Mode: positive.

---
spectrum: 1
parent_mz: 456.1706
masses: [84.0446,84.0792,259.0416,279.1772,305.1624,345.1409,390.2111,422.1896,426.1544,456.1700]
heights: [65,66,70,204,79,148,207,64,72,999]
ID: Likely formula C17H31N5O4S2 ([M+Na]+, ion C17H31N5NaO4S2+). Another ion of the same compound would help confirm this. (p = 0.81). RT 26 s.
Fragment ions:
- 84.0446 = C4H6NO+
- 84.0792 = C5H10N+
- 426.1544 = C16H29N5NaO3S2+ loss of CH2O
- 456.1700 = C17H31N5NaO4S2+ precursor

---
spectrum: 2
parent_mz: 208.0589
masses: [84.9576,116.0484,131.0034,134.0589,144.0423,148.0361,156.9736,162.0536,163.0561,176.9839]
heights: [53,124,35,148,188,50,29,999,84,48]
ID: Formula candidates: C10H10NO4+, score 0.94. The first would be C10H9NO4 as [M+H]+. If C10H10NO4+: assigned ions: 162.0536 C9H8NO2+, 144.0423 C9H6NO+, 134.0589 C8H8NO+, 116.0484 C8H6N+. Neutral losses: CH2O2 to 162.0536, CH2O2 + H2O to 144.0423, C2H2O3 to 134.0589. RT 98 s.

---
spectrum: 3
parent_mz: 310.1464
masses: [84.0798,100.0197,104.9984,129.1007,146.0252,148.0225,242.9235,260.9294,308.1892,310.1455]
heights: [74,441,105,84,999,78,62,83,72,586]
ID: Formula candidates: C16H24NO3S+, score 0.76. The first would be C16H23NO3S as [M+H]+. If C16H24NO3S+: fragments: 146.0252 C5H8NO2S+, 104.9984 C3H5O2S+, 100.0197 C4H6NS+, 84.0798 C5H10N+. RT 140 s.

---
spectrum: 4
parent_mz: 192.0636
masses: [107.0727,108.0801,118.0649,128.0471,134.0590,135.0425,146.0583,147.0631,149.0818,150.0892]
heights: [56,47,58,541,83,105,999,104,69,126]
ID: Likely (2-oxo-2,3-dihydro-1H-indol-3-yl)acetic acid, O=C(O)CC1C(O)=Nc2ccccc21 (C10H9NO3, [M+H]+). Class: Indoles and derivatives. (p = 0.86). RT 152 s.
Fragment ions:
- 108.0801 = C7H10N+ loss of C3O3
- 118.0649 = C8H8N+ loss of C2H2O3
- 128.0471 = C9H6N+ loss of CH2O2 + H2O
- 134.0590 = C8H8NO+ (*C1C(O)=Nc2ccccc21)
- 135.0425 = C8H7O2+ loss of C2H3NO
- 146.0583 = C9H8NO+ loss of CH2O2
Possible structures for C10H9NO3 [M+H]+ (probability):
- (2-oxo-2,3-dihydro-1H-indol-3-yl)acetic acid, O=C(O)CC1C(O)=Nc2ccccc21, p=86%
- none of these, p=14%

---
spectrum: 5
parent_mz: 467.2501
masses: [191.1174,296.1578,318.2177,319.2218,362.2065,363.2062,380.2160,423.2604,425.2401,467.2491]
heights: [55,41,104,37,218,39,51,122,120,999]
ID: Best ion formula, uncertain: C22H35N4O7+. (p = 0.58). RT 153 s.
Fragment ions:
- 191.1174 = C11H15N2O+
- 296.1578 = C14H22N3O4+ loss of C8H13NO3
- 318.2177 = C20H30O3+•
- 362.2065 = C19H28N3O4+ loss of C3H7NO3
- 380.2160 = C19H30N3O5+ loss of C3H5NO2
- 467.2491 = C22H35N4O7+ precursor
Possible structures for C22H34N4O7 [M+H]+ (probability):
- CC(=O)NC(CCCCN=c1ccn(CCCCC(NC(C)=O)C(=O)O)c(C)c1O)C(=O)O, p=23%
- none of these, p=77%

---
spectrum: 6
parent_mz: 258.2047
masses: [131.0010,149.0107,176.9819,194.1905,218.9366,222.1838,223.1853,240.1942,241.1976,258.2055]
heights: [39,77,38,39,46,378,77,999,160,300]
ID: Likely formula C14H27NO3 ([M+H]+, ion C14H28NO3+). A better scan would help confirm this. (p = 0.86). RT 178 s.
Fragment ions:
- 222.1838 = C14H24NO+ loss of 2 H2O
- 240.1942 = C14H26NO2+ loss of H2O
- 258.2055 = C14H28NO3+ precursor
Possible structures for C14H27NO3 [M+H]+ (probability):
- CC1NC(CCCCCCCC(=O)O)CCC1O, p=10%
- none of these, p=90%

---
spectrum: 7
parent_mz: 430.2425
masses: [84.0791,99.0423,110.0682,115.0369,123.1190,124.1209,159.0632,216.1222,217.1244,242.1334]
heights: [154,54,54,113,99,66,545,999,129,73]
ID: Likely COC(=O)CCC(=O)OCCN1C(C)(C)CC(OC(=O)CCC(=O)OC)CC1(C)C (C21H35NO8, [M+H]+). Class: Carboxylic acids and derivatives. (p = 0.77). RT 206 s.
Fragment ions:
- 84.0791 = C5H10N+ tetrahydropyridinium (piperidine type)
- 99.0423 = C5H7O2+
- 115.0369 = C5H7O3+ (*C(=O)CCC(=O)OC)
- 159.0632 = C7H11O4+ (*CCOC(=O)CCC(=O)OC)
- 216.1222 = C10H18NO4+
Possible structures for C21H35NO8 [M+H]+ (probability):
- COC(=O)CCC(=O)OCCN1C(C)(C)CC(OC(=O)CCC(=O)OC)CC1(C)C, p=77%
- none of these, p=23%

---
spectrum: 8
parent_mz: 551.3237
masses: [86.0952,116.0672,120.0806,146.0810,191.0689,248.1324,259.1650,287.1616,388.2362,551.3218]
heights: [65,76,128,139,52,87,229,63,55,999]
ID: Likely formula C31H42N4O5 ([M+H]+, ion C31H43N4O5+). (p = 0.79). RT 211 s.
Fragment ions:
- 86.0952 = C5H12N+
- 120.0806 = C8H10N+
- 146.0810 = C6H12NO3+
- 191.0689 = C11H11O3+
- 287.1616 = C18H23O3+
- 388.2362 = C25H30N3O+ loss of C6H13NO4
- 551.3218 = C31H43N4O5+ precursor
Possible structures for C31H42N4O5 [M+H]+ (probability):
- COc1ccc(C=CC(=O)N2CCCCN(C=O)CCCNC(c3ccccc3)CC(=O)NCCC2)cc1OC (in silico), p=17%
- none of these, p=83%

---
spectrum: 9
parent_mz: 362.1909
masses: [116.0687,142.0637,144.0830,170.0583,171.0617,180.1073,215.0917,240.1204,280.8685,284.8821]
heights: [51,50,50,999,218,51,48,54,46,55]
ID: Fragments with one fitting formula: 142.0637 C10H8N+, 116.0687 C5H10NO2+. RT 214 s.

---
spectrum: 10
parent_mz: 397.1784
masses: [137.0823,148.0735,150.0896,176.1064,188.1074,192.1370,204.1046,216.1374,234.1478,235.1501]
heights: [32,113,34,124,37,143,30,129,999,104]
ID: Best ion formula, uncertain: C19H29N2O5S+. (p = 0.56). RT 217 s.
Fragment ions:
- 148.0735 = C9H10NO+
- 176.1064 = C11H14NO+
- 192.1370 = C12H18NO+
- 216.1374 = C14H18NO+ loss of C5H11NO4S
- 234.1478 = C14H20NO2+ loss of C5H9NO3S

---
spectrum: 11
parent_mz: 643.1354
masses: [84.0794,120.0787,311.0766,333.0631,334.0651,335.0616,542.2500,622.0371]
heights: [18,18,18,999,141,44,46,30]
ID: Best ion formula, uncertain: C24H28N8NaO8S2+. (p = 0.79). RT 234 s.

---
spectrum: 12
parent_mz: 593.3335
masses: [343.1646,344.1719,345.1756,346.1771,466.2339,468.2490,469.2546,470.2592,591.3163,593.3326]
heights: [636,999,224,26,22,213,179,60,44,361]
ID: Likely formula C33H44N4O6 ([M+H]+, ion C33H45N4O6+). (p = 0.88). RT 246 s.
Fragment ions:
- 344.1719 = C22H22N3O+
- 468.2490 = C31H34NO3+ loss of C2H11N3O3
- 469.2546 = C28H37O6+ loss of C5H8N4
- 593.3326 = C33H45N4O6+ precursor
Possible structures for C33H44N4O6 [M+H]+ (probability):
- CCC1=C(C)C(=O)NC1CC1=NC(=Cc2[nH]c(CC3NC(=O)C(CC)C3C)c(C)c2CCC(=O)O)C(CCC(=O)O)=C1C (in silico), p=12%
- CCC=C(C)C(Cc1[nH]c(C=C2N=C(CC3NC(=O)C(C)=C3CC)C(C)=C2CCC(=O)O)c(CCC(=O)O)c1C)NC=O, p=4%
- none of these, p=84%

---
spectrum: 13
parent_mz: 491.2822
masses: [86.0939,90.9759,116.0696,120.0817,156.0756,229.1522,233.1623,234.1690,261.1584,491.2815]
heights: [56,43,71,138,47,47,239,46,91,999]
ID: Fragments with one fitting formula: 116.0696 C5H10NO2+. RT 251 s.

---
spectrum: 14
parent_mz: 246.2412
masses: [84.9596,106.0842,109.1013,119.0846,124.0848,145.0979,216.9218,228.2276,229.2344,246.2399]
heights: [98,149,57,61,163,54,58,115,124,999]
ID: Likely formula C14H31NO2 ([M+H]+, ion C14H32NO2+). RT 273 s.

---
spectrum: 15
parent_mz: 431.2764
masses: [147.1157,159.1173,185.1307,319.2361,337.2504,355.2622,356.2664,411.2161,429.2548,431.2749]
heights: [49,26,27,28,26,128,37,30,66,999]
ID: Best ion formula, uncertain: C24H40NaO5+. (p = 0.84). RT 287 s.
Fragment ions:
- 147.1157 = C11H15+
- 185.1307 = C14H17+
- 337.2504 = C24H33O+ loss of H7NaO4
- 355.2622 = C24H35O2+ loss of H5NaO3
- 431.2749 = C24H40NaO5+ precursor

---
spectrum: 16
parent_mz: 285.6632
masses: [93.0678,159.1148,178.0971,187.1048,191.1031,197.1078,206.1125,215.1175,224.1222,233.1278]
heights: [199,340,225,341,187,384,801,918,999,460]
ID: No annotation. RT 290 s.

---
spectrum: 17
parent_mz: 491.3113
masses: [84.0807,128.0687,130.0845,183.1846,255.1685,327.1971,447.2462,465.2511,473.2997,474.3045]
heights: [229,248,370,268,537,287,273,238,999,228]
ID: Formula candidates: C27H43N2O6+, score 0.56. If C27H43N2O6+: assigned ions: 473.2997 C27H41N2O5+, 447.2462 C24H35N2O6+, 255.1685 C13H23N2O3+, 183.1846 C11H23N2+, 130.0845 C6H12NO2+, 128.0687 C6H10NO2+, 84.0807 C5H10N+. Neutral losses: H2O to 473.2997. RT 293 s.

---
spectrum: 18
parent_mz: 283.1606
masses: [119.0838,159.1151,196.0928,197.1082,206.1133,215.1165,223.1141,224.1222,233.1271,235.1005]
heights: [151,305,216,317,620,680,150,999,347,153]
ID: Unknown. RT 296 s.

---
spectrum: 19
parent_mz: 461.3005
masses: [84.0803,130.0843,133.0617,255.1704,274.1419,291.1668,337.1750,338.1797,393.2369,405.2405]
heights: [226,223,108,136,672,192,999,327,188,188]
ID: Likely formula C26H40N2O5 ([M+H]+, ion C26H41N2O5+). A better scan would help confirm this. (p = 0.83). RT 298 s.
Fragment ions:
- 84.0803 = C5H10N+
- 130.0843 = C6H12NO2+
- 255.1704 = C18H23O+
- 274.1419 = C16H20NO3+ loss of C10H21NO2
- 291.1668 = C16H23N2O3+ loss of C10H18O2
- 337.1750 = C17H25N2O5+ loss of C9H16

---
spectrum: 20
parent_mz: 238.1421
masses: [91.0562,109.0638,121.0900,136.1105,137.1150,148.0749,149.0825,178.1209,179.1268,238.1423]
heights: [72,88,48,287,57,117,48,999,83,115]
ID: Likely formula C13H19NO3 ([M+H]+, ion C13H20NO3+). (p = 0.84). RT 299 s.
Fragment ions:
- 109.0638 = C7H9O+ loss of C6H11NO2
- 136.1105 = C9H14N+ loss of C4H6O3
- 148.0749 = C9H10NO+ loss of C4H10O2
- 178.1209 = C11H16NO+ loss of C2H4O2
- 238.1423 = C13H20NO3+ precursor

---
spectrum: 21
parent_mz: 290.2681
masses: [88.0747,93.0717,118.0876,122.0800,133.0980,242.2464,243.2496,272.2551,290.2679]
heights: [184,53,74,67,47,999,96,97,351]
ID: Likely formula C16H35NO3 ([M+H]+, ion C16H36NO3+). Class: Organonitrogen compounds. (p = 0.81). RT 317 s.
Fragment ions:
- 88.0747 = C4H10NO+
- 122.0800 = C4H12NO3+ loss of C12H24
- 242.2464 = C15H32NO+ loss of CH4O2
- 272.2551 = C16H34NO2+ loss of H2O
- 290.2679 = C16H36NO3+ precursor
Possible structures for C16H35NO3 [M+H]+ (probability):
- N,N-bis(2-hydroxyethyl)dodecan-1-amine oxide, CCCCCCCCCCCC[N+]([O-])(CCO)CCO, p=46%
- none of these, p=54%

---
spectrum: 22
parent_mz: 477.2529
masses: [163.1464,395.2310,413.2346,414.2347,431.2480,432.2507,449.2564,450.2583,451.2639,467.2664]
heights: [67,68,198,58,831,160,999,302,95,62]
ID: Neutral losses: CO to 449.2564, CH2O2 + H2O to 413.2346. Fragments with one fitting formula: 163.1464 C12H19+. RT 322 s.

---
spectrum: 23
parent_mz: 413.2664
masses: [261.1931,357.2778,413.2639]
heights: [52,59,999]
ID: Likely formula C24H38O4 ([M+Na]+, ion C24H38NaO4+). A better scan would help confirm this. (p = 0.74). RT 327 s.
Possible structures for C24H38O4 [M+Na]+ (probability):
- Apocholic acid, CC(CCC(=O)O)C1CCC2=C3CCC4CC(O)CCC4(C)C3CC(O)C21C, p=26%
- CC1=CC2CC(C)=C(CCC3(C)CCC(C(C)C(=O)O)OO3)C(C)(C)C2CC1, p=6%
- C=C(CCC=C(C)CCC=C(C)C)C(O)CCC1CCC(C(=C)C(=O)O)OC1, p=3%
- none of these, p=65%

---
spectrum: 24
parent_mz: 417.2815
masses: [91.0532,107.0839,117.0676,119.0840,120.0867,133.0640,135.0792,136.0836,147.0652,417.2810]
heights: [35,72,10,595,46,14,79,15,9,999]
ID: Fragments with one fitting formula: 119.0840 C9H11+, 91.0532 C7H7+. RT 345 s.

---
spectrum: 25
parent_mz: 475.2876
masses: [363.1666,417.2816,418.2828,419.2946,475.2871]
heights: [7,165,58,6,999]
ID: Likely formula C22H44O9 ([M+Na]+, ion C22H44NaO9+). (p = 0.82). RT 350 s.
Possible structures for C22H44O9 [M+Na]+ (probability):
- CCCCCCCCOCCOCCOCCOCCOCCOCCOCC(=O)O, p=46%
- none of these, p=54%

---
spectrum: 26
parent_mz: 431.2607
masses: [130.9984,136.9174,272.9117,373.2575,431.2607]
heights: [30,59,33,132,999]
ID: Likely formula C20H40O8 ([M+Na]+, ion C20H40NaO8+). A better scan would help confirm this. (p = 0.87). RT 350 s.
Fragment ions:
- 373.2575 = C20H37O6+ loss of H3NaO2
- 431.2607 = C20H40NaO8+ precursor
Possible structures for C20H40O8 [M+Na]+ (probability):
- CCCCCCCCOCCOCCOCCOCCOCCOCC(=O)O, p=37%
- none of these, p=63%

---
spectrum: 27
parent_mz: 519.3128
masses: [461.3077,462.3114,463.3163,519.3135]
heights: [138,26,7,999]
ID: Tentatively CCCCCCCCOCCOCCOCCOCCOCCOCCOCCOCC(=O)O (C24H48O10, [M+Na]+). Class: Carboxylic acids and derivatives. (p = 0.60). RT 350 s.
Possible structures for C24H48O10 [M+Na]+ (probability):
- CCCCCCCCOCCOCCOCCOCCOCCOCCOCCOCC(=O)O, p=60%
- none of these, p=40%

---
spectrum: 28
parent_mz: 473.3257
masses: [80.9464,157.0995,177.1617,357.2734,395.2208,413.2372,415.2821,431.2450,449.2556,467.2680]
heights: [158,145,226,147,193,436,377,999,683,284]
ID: Best ion formula, uncertain: C29H45O5+. A better scan would help confirm this. Much of the strong signal is not assigned to this ion. RT 357 s.

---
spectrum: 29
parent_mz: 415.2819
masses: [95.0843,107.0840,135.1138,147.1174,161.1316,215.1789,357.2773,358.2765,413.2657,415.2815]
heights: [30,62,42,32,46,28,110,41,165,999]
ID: The ion is C24H40NaO4+. Class: Steroids and steroid derivatives. (p = 1.00). RT 359 s.
Fragment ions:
- 95.0843 = C7H11+
- 107.0840 = C8H11+
- 161.1316 = C12H17+
- 215.1789 = C16H23+
- 357.2773 = C24H37O2+ loss of H3NaO2
- 415.2815 = C24H40NaO4+ precursor

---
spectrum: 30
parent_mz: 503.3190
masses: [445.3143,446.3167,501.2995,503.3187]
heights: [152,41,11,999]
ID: Best ion formula, uncertain: C24H48NaO9+. (p = 0.59). RT 394 s.
Fragment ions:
- 445.3143 = C24H45O7+ loss of H3NaO2
- 503.3187 = C24H48NaO9+ precursor
Possible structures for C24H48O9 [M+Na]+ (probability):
- CCCCCCCCCCOCCOCCOCCOCCOCCOCCOCC(=O)O, p=43%
- none of these, p=57%

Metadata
Sample origin: Mus musculus
MS platform: maXis
Study design: Tyrosine hydroxylase (TH)-expressing gut-associated neurons in mice were chemogenetically activated with an excitatory DREADD and C21, compared with control virus mice. Fecal samples were collected before and during treatment, and cecal contents at the end, for untargeted metabolomics.
Sample: treatment: activating DREADD virus with C21; time: day 5 of C21; material: feces; genotype: TH-Cre
MassIVE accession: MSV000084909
